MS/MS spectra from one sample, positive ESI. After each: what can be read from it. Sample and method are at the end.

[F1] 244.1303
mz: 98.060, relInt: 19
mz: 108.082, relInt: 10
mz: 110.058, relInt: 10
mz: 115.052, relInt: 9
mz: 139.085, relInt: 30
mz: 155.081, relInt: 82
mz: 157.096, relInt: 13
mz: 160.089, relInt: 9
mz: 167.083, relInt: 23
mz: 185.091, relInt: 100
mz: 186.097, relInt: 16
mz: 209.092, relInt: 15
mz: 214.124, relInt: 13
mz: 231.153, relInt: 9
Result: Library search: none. Candidate ion formulas, none certain: C10H18N3O4+ 0.22. Precursor loses H2O + NH3 to 209.092. Low-mass fragments fit 108.082 C7H10N+. Elutes at 1.1 min.

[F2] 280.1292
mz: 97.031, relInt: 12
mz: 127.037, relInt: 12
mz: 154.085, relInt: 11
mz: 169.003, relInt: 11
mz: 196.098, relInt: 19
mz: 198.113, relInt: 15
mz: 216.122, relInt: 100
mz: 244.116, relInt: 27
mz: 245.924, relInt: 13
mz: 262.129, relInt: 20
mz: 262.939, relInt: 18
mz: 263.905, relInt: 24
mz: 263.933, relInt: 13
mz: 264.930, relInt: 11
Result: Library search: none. Candidate ion formulas, none certain: C13H18N3O4+ 0.27. Elutes at 1.9 min.

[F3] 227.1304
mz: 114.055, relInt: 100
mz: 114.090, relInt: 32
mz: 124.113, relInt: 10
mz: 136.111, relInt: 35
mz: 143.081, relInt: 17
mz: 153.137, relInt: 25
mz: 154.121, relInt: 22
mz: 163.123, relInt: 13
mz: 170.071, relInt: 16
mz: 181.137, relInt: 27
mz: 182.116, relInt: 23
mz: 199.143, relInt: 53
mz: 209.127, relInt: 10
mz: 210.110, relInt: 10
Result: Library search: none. Formula: undetermined. Low-mass fragments fit 124.113 C8H14N+. Elutes at 8.4 min.

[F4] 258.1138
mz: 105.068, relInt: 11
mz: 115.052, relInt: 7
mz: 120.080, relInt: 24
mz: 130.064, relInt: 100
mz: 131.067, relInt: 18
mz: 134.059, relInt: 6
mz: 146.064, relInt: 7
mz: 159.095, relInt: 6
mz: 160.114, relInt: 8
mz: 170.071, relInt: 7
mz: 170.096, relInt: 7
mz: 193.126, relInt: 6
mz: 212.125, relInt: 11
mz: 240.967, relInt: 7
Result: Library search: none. Candidate ion formulas, none certain: C12H20NO3S+ 0.09. Elutes at 8.6 min.

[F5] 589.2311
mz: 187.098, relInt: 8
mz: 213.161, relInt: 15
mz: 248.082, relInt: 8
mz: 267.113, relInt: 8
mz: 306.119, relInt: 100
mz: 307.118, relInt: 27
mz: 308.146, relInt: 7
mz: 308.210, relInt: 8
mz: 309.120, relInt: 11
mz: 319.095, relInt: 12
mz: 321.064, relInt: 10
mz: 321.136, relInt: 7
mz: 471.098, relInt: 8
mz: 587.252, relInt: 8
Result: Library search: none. Candidate ion formulas, none certain: C28H37N4O8S+ 0.22. Elutes at 9.0 min.

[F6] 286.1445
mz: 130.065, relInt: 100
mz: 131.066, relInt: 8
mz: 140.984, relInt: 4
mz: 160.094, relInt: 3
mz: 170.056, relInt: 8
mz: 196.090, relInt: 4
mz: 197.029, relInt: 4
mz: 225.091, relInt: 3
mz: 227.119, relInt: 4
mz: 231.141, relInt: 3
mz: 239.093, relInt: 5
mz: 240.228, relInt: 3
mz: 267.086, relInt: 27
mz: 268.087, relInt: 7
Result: Tentative composition C17H20NO3+. Elutes at 9.1 min.
Assigned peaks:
  m/z 130.065 C9H8N+ loss of C8H12O3

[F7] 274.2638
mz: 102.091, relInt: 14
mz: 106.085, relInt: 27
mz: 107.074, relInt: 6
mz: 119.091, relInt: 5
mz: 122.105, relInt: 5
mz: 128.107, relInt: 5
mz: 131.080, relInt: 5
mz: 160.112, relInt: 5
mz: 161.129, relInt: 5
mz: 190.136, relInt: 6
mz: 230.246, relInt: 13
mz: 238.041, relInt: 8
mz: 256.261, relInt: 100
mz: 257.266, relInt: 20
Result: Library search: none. Formula: undetermined. Elutes at 9.3 min.

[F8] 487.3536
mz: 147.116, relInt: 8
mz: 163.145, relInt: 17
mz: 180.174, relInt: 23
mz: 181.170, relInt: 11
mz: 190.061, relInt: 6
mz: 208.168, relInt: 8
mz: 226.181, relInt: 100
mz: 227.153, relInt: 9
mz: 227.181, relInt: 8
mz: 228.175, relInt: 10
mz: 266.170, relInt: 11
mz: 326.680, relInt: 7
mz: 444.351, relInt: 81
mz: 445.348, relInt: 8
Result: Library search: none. Candidate ion formulas, none certain: C29H47N2O4+ 0.31. Precursor loses HNCO to 444.351. Elutes at 9.8 min.

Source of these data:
Organism listed for the study: Colostethus panamansis
MS platform: maXis
Study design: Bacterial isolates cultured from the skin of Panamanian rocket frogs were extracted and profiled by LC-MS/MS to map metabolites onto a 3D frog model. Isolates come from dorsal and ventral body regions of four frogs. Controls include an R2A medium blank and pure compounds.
Extract: ethyl acetate
Setting: ventral skin
Medium: R2A broth
Dataset: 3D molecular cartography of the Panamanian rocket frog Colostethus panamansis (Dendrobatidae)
